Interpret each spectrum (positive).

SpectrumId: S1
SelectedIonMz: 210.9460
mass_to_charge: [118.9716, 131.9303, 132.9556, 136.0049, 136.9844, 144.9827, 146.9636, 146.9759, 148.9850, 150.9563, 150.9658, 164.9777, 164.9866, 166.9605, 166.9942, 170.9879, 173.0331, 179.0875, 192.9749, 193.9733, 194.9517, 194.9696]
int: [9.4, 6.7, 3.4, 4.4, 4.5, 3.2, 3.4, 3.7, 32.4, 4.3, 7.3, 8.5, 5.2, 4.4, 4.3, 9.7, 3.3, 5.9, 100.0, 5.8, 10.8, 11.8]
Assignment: Likely inorganic or metal-containing ion. Eluted at 85 s.

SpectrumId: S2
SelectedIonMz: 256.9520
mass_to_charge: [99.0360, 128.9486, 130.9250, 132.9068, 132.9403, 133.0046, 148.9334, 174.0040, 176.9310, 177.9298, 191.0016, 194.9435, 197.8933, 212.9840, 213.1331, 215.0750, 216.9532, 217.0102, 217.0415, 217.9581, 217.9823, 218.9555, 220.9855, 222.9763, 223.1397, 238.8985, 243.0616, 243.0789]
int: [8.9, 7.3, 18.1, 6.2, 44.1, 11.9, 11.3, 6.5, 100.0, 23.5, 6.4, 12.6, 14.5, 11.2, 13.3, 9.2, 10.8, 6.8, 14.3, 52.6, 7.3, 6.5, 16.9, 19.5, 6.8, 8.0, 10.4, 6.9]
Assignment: Likely inorganic or metal-containing ion. Eluted at 87 s.

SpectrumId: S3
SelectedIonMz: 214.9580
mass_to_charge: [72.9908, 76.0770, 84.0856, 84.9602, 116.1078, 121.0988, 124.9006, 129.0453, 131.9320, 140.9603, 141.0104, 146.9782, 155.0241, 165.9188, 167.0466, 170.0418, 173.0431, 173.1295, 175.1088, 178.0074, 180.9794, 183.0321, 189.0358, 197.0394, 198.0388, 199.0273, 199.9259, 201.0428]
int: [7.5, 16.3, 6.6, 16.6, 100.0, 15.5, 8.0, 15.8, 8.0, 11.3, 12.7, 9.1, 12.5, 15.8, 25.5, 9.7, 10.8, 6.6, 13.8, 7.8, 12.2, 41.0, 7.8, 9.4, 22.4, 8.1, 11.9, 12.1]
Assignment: Unknown. Eluted at 97 s.

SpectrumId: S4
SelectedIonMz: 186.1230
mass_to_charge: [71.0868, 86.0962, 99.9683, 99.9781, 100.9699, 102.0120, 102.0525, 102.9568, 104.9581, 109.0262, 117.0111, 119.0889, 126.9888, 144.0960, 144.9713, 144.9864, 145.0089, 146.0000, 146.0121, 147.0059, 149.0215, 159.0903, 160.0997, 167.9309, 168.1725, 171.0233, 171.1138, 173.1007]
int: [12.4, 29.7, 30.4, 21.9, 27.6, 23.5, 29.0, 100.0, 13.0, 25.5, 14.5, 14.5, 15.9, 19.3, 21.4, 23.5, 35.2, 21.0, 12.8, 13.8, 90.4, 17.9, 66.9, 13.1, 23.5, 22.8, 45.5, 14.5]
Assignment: By mass alone: 86.0962 C5H12N+. Eluted at 99 s.

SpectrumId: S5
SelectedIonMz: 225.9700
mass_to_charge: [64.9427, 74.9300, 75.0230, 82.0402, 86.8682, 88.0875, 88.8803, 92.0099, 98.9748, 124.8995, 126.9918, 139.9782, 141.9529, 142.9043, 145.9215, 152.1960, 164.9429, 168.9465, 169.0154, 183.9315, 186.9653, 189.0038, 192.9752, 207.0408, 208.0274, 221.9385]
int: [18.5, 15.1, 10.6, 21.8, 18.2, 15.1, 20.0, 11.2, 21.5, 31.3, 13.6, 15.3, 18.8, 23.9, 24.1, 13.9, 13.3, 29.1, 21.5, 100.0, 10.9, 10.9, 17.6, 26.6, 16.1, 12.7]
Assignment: Likely inorganic or metal-containing ion. Eluted at 113 s.

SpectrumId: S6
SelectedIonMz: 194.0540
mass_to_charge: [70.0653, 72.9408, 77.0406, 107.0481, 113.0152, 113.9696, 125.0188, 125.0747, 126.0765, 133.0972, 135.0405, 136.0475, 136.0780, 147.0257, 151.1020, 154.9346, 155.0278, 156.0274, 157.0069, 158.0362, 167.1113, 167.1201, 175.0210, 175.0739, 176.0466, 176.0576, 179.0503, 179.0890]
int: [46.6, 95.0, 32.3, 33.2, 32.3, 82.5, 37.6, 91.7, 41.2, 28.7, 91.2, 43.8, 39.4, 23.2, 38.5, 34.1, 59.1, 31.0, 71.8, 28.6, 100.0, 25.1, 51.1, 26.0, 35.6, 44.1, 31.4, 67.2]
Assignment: By mass alone: 70.0653 C4H8N+. Eluted at 126 s.

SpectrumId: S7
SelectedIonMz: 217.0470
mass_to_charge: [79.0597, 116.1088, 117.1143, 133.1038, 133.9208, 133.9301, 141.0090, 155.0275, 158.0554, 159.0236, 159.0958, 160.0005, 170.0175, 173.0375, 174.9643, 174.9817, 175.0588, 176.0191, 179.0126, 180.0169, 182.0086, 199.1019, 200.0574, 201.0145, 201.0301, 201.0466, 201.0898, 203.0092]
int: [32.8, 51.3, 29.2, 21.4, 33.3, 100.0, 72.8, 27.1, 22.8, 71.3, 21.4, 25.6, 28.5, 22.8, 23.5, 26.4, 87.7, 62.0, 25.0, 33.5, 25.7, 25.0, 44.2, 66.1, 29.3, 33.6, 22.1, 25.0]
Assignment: Mass differences fit H2O + NH3 to 182.0086. Eluted at 129 s.

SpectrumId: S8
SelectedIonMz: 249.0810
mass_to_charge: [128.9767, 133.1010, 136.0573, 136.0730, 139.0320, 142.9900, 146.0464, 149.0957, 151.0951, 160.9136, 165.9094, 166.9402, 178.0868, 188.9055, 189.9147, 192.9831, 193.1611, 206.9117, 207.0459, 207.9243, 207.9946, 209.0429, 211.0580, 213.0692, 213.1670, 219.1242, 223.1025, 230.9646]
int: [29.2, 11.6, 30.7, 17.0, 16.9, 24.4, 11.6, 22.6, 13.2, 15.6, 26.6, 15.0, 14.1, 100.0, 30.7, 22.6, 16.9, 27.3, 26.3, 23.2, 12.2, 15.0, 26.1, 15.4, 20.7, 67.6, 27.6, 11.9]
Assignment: Unassigned. Eluted at 132 s.

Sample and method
Source: Lecanicillium psalliotae
Mass spectrometer: Xevo TQ MS
Medium: oats
Strain: H35
Dataset: L psaliote H35 pure compared on three substrates
MassIVE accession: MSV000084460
